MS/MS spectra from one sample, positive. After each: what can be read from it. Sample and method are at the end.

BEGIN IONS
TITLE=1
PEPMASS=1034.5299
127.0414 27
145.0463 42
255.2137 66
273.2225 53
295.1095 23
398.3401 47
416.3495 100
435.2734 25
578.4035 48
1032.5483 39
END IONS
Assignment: Best ion formula, uncertain: C50H82NO21+. What was isolated is the M+2 isotope of that ion. Confidence 0.66. It comes off at 2.0 min.

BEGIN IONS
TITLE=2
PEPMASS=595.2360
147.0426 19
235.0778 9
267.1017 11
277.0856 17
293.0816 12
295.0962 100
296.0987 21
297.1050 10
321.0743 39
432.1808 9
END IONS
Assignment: [M+H]+ of C35H34N2O7; a weak lead is COc1cc(C2Oc3ccc(C=CC(=O)NCCc4ccc(O)cc4)cc3C2C(=O)NCCc2ccc(O)cc2)ccc1O or something close to it. Class: 2-arylbenzofuran flavonoids. Confidence 0.52. It comes off at 3.2 min.
Assigned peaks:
432.1808: C26H26NO5+
295.0962: C18H15O4+
293.0816: C18H13O4+
277.0856: C18H13O3+
267.1017: C17H15O3+
235.0778: C16H11O2+
147.0426: C9H7O2+
Ranked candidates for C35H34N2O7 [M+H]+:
COc1cc(C2Oc3ccc(C=CC(=O)NCCc4ccc(O)cc4)cc3C2C(=O)NCCc2ccc(O)cc2)ccc1O: 25%
COc1cc(C=CC(=O)NCCc2ccc(O)cc2)cc2c1OC(c1ccc(O)cc1)C2C(=O)NCCc1ccc(O)cc1 (in silico): 7%
not listed: 68%

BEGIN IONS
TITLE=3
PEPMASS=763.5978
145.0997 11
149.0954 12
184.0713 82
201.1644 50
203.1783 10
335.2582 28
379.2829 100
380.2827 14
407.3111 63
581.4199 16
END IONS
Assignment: Tentatively the lipid PC 33:1 (C41H80NO8P, [M+NH4]+). Confidence 0.60. It comes off at 10.2 min.
Assigned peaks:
581.4199: C30H62O8P+
203.1783: C15H23+
201.1644: C15H21+
184.0713: C5H15NO4P+
149.0954: C10H13O+
145.0997: C11H13+

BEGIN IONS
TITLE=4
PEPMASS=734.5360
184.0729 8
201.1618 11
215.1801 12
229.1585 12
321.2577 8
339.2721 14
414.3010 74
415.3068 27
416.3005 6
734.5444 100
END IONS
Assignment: [M+H]+ of C46H71NO6; a weak lead is CCC=CCC=CCC=CCC=CCC=CCCCC(=O)OC1CCC2(C)C(CCC3C2CC(O)C2(C)C(C(C)CCC(=O)NCC(=O)O)CCC32)C1 or something close to it. Confidence 0.50. It comes off at 12.0 min.
Assigned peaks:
416.3005: C22H42NO6+
414.3010: C26H40NO3+
321.2577: C24H33+
229.1585: C16H21O+
215.1801: C16H23+
201.1618: C15H21+
Ranked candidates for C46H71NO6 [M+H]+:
CCC=CCC=CCC=CCC=CCC=CCCCC(=O)OC1CCC2(C)C(CCC3C2CC(O)C2(C)C(C(C)CCC(=O)NCC(=O)O)CCC32)C1: 40%
not listed: 60%

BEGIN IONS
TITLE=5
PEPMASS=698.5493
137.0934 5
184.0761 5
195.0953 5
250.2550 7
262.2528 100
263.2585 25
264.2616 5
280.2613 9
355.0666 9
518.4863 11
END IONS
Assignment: Tentatively the lipid HexCer 34:2;O2 (C40H75NO8, [M+H]+). Confidence 0.53. It comes off at 12.7 min.
Assigned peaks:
280.2613: C18H34NO+
262.2528: C18H32N+
250.2550: C17H32N+
184.0761: C12H10NO+

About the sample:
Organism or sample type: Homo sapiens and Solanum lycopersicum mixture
Mass spectrometer: maXis
This injection: material: mixture of human serum (NIST SRM 1950), human fecal extracts and tomato seedling extract; extract: 70/30 methanol/water, SPE Oasis HLB; serum percent: 0
Project: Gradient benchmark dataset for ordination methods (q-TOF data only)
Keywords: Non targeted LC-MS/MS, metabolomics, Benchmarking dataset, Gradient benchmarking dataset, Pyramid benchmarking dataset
